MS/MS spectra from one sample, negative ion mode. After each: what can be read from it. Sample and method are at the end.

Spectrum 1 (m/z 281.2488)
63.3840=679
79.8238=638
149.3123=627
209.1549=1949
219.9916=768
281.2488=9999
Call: Composition C18H33O2-; not identified further. This scan alone may not settle the call. Retention time: 2.4 min. Collision energy 77.

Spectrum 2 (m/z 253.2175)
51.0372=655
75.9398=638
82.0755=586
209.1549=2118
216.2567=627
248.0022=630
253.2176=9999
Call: Composition C16H29O2-; not identified further. May be an in-source fragment. Retention time: 2.4 min. Collision energy 77.

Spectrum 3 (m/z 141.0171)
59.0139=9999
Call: Ion formula probably C4H6NaO4-. This ion alone may not settle the call. Retention time: 2.4 min. Collision energy 77.
Annotated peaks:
- 59.0139 = C2H3O2- (loss of C2H3NaO2)

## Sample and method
Organism or sample type: Escherichia coli
MS platform: Thermo Orbitrap Exploris 240
Sample metadata: material: bacterial cell pellet; strain: clinical isolate; time: 4 h; dose: 4x MIC
Data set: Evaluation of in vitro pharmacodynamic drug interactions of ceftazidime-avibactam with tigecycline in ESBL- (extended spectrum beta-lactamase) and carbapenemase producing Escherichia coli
